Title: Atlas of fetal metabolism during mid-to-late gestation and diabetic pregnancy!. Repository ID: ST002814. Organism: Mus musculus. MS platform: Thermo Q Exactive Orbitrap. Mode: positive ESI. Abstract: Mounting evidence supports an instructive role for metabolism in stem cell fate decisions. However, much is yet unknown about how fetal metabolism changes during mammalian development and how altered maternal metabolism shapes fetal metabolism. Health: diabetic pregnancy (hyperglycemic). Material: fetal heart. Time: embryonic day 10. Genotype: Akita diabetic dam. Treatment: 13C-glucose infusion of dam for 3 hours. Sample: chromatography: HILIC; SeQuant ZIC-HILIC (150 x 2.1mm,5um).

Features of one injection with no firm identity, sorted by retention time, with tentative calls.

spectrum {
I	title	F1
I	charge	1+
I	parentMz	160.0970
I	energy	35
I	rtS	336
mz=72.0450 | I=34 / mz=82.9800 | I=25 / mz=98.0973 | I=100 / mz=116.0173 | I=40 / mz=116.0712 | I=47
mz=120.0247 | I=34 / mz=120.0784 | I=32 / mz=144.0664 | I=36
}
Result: Best ion formula, uncertain: C7H14NO3+. Estimated probability 0.88. The spectrum may be mixed.
Peak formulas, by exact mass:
m/z 72.0450 C3H6NO+ (C4H8O2 lost)
m/z 98.0973 C6H12N+ (CH2O3 lost)
m/z 116.0712 C5H10NO2+ (C2H4O lost)
m/z 144.0664 C6H10NO3+ (CH4 lost)

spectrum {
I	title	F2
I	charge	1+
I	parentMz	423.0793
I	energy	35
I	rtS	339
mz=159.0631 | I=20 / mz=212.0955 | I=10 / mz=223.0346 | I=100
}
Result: Tentatively OCC(CO)(CO)COP(O)O (C5H13O6P, [2M+Na]+). Another ion of the same compound would help confirm this. Estimated probability 0.66.
Peak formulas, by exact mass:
m/z 159.0631 C5H12NaO4+
m/z 223.0346 C5H13NaO6P+

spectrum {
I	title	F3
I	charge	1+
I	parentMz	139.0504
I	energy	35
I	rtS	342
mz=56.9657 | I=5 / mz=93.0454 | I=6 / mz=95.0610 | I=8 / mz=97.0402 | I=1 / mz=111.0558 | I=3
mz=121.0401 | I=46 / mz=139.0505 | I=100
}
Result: [M+H]+ of C6H6N2O2; probably Urocanic acid, O=C(O)C=Cc1cnc[nH]1 or a near isomer. Likely class: Azoles. Estimated probability 0.75.
Structure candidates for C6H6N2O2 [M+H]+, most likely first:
Urocanic acid, O=C(O)C=Cc1cnc[nH]1 0.46
none of these 0.54
Peak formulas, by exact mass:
m/z 93.0454 C5H5N2+ (CH2O2 lost)
m/z 95.0610 C5H7N2+ (CO2 lost)
m/z 111.0558 C5H7N2O+ (CO lost)
m/z 121.0401 C6H5N2O+ (H2O lost)
m/z 139.0505 C6H7N2O2+ precursor

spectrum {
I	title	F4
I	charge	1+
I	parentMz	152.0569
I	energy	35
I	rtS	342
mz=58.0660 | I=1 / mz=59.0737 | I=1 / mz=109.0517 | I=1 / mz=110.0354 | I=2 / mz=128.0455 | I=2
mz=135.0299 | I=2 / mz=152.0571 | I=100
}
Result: The ion is C5H6N5O+. Estimated probability 1.00.
Peak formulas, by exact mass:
m/z 109.0517 C4H5N4+ (HNCO lost)
m/z 110.0354 C4H4N3O+ (CH2N2 lost)
m/z 135.0299 C5H3N4O+ (NH3 lost)
m/z 152.0571 C5H6N5O+ precursor

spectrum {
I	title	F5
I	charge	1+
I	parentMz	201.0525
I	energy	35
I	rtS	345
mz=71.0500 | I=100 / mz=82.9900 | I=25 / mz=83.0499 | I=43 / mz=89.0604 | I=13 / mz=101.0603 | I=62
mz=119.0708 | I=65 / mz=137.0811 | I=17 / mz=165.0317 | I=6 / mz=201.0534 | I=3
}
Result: Likely OCC(CO)(CO)COP(O)O (C5H13O6P, [M+H]+). Estimated probability 0.72.
Structure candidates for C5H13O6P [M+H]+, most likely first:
OCC(CO)(CO)COP(O)O 0.72
none of these 0.28
Peak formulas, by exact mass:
m/z 71.0500 C4H7O+
m/z 82.9900 H4O3P+
m/z 83.0499 C5H7O+
m/z 89.0604 C4H9O2+
m/z 101.0603 C5H9O2+ (H5O4P lost)
m/z 119.0708 C5H11O3+ (*CC(CO)(CO)CO)
m/z 165.0317 C5H10O4P+ (2 H2O lost)
m/z 201.0534 C5H14O6P+ precursor

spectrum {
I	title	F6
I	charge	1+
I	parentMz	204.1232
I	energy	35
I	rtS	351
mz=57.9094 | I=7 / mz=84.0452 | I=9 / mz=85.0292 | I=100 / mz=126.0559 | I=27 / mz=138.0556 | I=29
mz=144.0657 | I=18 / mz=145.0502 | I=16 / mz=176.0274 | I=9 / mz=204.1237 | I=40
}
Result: [M]+ of C9H18NO4; a weak lead is Acetylcarnitine, CC(=O)OC(CC(=O)O)C[N+](C)(C)C or something close to it. Estimated probability 0.56.
Structure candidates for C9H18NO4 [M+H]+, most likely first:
Acetylcarnitine, CC(=O)OC(CC(=O)O)C[N+](C)(C)C 0.30
none of these 0.70
Peak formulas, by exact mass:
m/z 84.0452 C4H6NO+
m/z 85.0292 C4H5O2+
m/z 126.0559 C6H8NO2+ (C3H10O2 lost)
m/z 138.0556 C7H8NO2+ (C2H10O2 lost)
m/z 144.0657 C6H10NO3+ (C3H8O lost)
m/z 145.0502 C6H9O4+ (C3H9N lost)
m/z 204.1237 C9H18NO4+ precursor

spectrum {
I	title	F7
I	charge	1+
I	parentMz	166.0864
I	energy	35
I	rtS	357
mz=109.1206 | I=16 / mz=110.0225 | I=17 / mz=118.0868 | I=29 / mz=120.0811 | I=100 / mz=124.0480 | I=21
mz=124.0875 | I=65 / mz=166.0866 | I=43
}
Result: Likely formula C9H11NO2 ([M+H]+, ion C9H12NO2+).

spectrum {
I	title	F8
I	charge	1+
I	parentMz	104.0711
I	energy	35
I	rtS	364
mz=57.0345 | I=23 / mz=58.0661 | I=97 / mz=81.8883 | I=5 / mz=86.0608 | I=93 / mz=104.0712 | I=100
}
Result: Tentatively 3-aminoisobutanoic acid, CC(CN)C(=O)O (C4H9NO2, [M+H]+). Estimated probability 0.70.
Structure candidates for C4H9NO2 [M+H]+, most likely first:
3-aminoisobutanoic acid, CC(CN)C(=O)O 0.70
none of these 0.30
Peak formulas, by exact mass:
m/z 57.0345 C3H5O+ (CH5NO lost)
m/z 58.0661 C3H8N+ (CH2O2 lost)
m/z 86.0608 C4H8NO+ (H2O lost)
m/z 104.0712 C4H10NO2+ precursor

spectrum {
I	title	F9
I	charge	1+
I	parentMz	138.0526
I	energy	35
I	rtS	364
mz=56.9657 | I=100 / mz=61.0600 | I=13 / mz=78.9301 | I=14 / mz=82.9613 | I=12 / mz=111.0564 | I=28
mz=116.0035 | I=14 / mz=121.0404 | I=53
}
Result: The ion is C5H9NNaO2+. Another ion of the same compound would help confirm this. Much of the strong signal is not assigned to this ion.

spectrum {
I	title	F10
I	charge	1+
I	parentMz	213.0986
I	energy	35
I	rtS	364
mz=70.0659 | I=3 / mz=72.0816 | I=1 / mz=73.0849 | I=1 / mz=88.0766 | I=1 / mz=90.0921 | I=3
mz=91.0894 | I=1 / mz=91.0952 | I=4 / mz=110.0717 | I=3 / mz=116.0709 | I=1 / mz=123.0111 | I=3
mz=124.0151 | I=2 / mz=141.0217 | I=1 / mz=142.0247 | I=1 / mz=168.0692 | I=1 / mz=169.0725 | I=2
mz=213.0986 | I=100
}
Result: The ion is C7H18NO4S+. Likely class: Organic sulfonic acids and derivatives. What was isolated is the M+1 isotope of that ion. Estimated probability 0.98.

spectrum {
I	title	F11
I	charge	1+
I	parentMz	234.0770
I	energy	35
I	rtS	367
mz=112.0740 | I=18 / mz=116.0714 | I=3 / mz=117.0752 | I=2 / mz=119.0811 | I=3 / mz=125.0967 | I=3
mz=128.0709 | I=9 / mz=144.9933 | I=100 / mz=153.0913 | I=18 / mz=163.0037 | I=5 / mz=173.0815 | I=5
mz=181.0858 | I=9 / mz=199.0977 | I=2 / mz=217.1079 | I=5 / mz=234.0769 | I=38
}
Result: Likely formula C7H17NO4S ([M+Na]+, ion C7H17NNaO4S+). This scan alone may not settle the call. Estimated probability 0.84.
Structure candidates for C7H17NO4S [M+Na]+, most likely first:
C[N+](C)(CCO)CCCS(=O)(=O)[O-] 0.43
none of these 0.57
Peak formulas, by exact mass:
m/z 112.0740 C4H11NNaO+
m/z 128.0709 C6H10NO2+
m/z 144.9933 C3H6NaO3S+ (C4H11NO lost)
m/z 163.0037 C3H8NaO4S+ (C4H9N lost)
m/z 234.0769 C7H17NNaO4S+ precursor

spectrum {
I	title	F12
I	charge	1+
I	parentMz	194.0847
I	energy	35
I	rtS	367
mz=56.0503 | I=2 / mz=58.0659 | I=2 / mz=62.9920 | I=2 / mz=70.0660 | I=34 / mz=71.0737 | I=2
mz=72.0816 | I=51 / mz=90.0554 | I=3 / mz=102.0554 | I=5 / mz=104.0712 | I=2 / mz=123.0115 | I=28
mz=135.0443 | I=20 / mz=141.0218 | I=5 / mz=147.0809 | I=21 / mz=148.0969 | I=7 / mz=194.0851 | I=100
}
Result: Best ion formula, uncertain: C7H16NO3S+. Estimated probability 0.59.
Structure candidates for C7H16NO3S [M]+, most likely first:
C=C[N+](C)(C)CCCS(=O)(=O)O (in silico) 0.13
none of these 0.87
Peak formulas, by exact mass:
m/z 56.0503 C3H6N+
m/z 70.0660 C4H8N+
m/z 72.0816 C4H10N+
m/z 90.0554 C3H8NO2+
m/z 102.0554 C4H8NO2+ (C3H8OS lost)
m/z 104.0712 C4H10NO2+ (C3H6OS lost)
m/z 123.0115 C3H7O3S+ (C4H9N lost)
m/z 148.0969 C6H14NO3+ (CH2S lost)
m/z 194.0851 C7H16NO3S+ precursor

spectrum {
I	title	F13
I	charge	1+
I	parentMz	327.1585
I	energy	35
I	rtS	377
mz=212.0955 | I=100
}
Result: Candidate ion formulas, none certain: C12H27N2O6S+ (score 0.15, explains 78%).

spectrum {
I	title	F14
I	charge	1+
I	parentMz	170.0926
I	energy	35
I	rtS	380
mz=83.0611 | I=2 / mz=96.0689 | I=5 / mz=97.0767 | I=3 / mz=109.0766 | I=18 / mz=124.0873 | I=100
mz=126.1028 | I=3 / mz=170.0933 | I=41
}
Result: Likely 1-Methyl-L-histidine, Cn1cnc(CC(N)C(=O)O)c1 (C7H11N3O2, [M+H]+). Estimated probability 0.79.
Structure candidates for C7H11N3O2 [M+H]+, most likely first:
1-Methyl-L-histidine, Cn1cnc(CC(N)C(=O)O)c1 0.79
3-methylhistidine, Cn1cncc1CC(N)C(=O)O 0.04
none of these 0.17
Peak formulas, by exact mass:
m/z 109.0766 C6H9N2+ (CH3NO2 lost)
m/z 124.0873 C6H10N3+ (CH2O2 lost)
m/z 170.0933 C7H12N3O2+ precursor

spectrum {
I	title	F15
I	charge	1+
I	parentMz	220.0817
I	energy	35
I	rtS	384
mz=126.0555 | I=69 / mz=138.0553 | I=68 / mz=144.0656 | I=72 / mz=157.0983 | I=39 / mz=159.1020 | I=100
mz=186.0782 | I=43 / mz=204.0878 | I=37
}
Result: Best ion formula, uncertain: C8H14NO6+.

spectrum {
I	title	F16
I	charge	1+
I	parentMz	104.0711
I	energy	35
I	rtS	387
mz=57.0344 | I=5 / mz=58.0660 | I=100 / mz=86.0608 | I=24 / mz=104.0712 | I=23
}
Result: Likely 3-aminoisobutanoic acid, CC(CN)C(=O)O (C4H9NO2, [M+H]+). Estimated probability 0.70.
Structure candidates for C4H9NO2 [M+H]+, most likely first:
3-aminoisobutanoic acid, CC(CN)C(=O)O 0.70
none of these 0.30
Peak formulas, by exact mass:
m/z 57.0344 C3H5O+ (CH5NO lost)
m/z 58.0660 C3H8N+ (CH2O2 lost)
m/z 86.0608 C4H8NO+ (H2O lost)
m/z 104.0712 C4H10NO2+ precursor

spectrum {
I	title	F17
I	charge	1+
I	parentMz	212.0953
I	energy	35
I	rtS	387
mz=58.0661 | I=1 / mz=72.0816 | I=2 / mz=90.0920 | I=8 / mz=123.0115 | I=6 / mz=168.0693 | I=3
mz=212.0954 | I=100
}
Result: The ion is C7H18NO4S+. Likely class: Organic sulfonic acids and derivatives. Estimated probability 1.00.
Structure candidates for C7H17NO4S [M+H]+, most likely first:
C[N+](C)(CCO)CCCS(=O)(=O)[O-] 0.30
none of these 0.70
Peak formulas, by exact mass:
m/z 58.0661 C3H8N+
m/z 72.0816 C4H10N+
m/z 90.0920 C4H12NO+
m/z 123.0115 C3H7O3S+ (C4H11NO lost)
m/z 168.0693 C5H14NO3S+ (C2H4O lost)
m/z 212.0954 C7H18NO4S+ precursor

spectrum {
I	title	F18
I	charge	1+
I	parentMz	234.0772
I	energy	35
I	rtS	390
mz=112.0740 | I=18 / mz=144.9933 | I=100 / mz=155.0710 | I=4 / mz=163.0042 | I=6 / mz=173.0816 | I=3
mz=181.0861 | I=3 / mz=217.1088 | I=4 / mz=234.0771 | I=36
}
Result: Tentatively C[N+](C)(CCO)CCCS(=O)(=O)[O-] (C7H17NO4S, [M+Na]+). Likely class: Organic sulfonic acids and derivatives. Estimated probability 0.58.
Structure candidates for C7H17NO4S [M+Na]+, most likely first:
C[N+](C)(CCO)CCCS(=O)(=O)[O-] 0.58
none of these 0.42
Peak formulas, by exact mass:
m/z 112.0740 C4H11NNaO+
m/z 144.9933 C3H6NaO3S+ (C4H11NO lost)
m/z 163.0042 C3H8NaO4S+ (C4H9N lost)
m/z 234.0771 C7H17NNaO4S+ precursor

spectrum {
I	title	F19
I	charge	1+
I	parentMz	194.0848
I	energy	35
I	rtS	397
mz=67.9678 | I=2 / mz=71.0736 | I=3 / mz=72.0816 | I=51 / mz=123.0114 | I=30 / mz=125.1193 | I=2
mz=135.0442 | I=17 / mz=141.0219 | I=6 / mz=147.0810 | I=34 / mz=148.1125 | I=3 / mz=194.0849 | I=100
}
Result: Best ion formula, uncertain: C7H16NO3S+. Estimated probability 0.77.
Peak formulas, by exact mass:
m/z 72.0816 C4H10N+
m/z 123.0114 C3H7O3S+ (C4H9N lost)
m/z 194.0849 C7H16NO3S+ precursor

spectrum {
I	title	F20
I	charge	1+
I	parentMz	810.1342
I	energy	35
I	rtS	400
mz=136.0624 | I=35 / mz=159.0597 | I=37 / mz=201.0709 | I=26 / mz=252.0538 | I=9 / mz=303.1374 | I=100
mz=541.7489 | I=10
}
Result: Likely Acetyl-CoA, CC(=O)SCCNC(=O)CCNC(=O)C(O)C(C)(C)COP(=O)(O)OP(=O)(O)OCC1OC(n2cnc3c(N)ncnc32)C(O)C1OP(=O)(O)O (C23H38N7O17P3S, [M+H]+). Estimated probability 0.81.
Structure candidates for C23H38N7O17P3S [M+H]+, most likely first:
Acetyl-CoA, CC(=O)SCCNC(=O)CCNC(=O)C(O)C(C)(C)COP(=O)(O)OP(=O)(O)OCC1OC(n2cnc3c(N)ncnc32)C(O)C1OP(=O)(O)O 0.81
none of these 0.19
Peak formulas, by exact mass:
m/z 136.0624 C5H6N5+ protonated adenine
m/z 159.0597 C6H11N2OS+

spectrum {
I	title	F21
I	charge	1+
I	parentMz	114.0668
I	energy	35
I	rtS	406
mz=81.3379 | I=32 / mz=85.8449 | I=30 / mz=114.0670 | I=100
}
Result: Best ion formula, uncertain: C4H8N3O+. Another ion of the same compound would help confirm this. The spectrum may be mixed.

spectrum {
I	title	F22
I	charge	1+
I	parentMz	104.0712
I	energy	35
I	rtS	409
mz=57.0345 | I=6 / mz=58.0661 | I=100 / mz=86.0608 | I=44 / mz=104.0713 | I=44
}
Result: Likely 3-aminoisobutanoic acid, CC(CN)C(=O)O (C4H9NO2, [M+H]+). Estimated probability 0.70.
Structure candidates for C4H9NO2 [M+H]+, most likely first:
3-aminoisobutanoic acid, CC(CN)C(=O)O 0.70
none of these 0.30
Peak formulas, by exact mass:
m/z 57.0345 C3H5O+ (CH5NO lost)
m/z 58.0661 C3H8N+ (CH2O2 lost)
m/z 86.0608 C4H8NO+ (H2O lost)
m/z 104.0713 C4H10NO2+ precursor

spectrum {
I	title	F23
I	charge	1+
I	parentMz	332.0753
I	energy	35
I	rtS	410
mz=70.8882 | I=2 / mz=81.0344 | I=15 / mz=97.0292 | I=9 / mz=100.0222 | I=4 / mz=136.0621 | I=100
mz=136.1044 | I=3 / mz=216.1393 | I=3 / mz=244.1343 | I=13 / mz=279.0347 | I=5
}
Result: Tentatively Deoxyadenosine monophosphate, Nc1ncnc2c1ncn2C1CC(O)C(COP(=O)(O)O)O1 (C10H14N5O6P, [M+H]+). Estimated probability 0.67.
Structure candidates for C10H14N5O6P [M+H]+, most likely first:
Deoxyadenosine monophosphate, Nc1ncnc2c1ncn2C1CC(O)C(COP(=O)(O)O)O1 0.67
Nc1ncc2ncn(C3CC(O)C(COP(=O)(O)O)O3)c2n1 0.03
none of these 0.30
Peak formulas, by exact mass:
m/z 81.0344 C5H5O+
m/z 97.0292 C5H5O2+
m/z 136.0621 C5H6N5+

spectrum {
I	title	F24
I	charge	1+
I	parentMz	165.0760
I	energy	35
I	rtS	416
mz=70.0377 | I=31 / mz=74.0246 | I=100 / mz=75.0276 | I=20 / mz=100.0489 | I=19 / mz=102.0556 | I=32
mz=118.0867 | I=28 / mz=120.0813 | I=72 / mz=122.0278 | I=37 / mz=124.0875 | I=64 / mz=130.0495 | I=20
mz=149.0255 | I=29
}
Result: Small ions: 102.0556 C4H8NO2+.

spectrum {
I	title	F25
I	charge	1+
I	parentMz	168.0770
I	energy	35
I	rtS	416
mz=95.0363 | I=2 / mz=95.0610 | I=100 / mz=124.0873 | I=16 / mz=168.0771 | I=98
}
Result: Likely Spinacine, O=C(O)C1Cc2[nH]cnc2CN1 (C7H9N3O2, [M+H]+). Estimated probability 0.86.
Structure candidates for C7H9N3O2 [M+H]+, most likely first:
Spinacine, O=C(O)C1Cc2[nH]cnc2CN1 0.86
none of these 0.14
Peak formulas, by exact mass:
m/z 95.0610 C5H7N2+ (C2H3NO2 lost)
m/z 124.0873 C6H10N3+ (CO2 lost)
m/z 168.0771 C7H10N3O2+ precursor
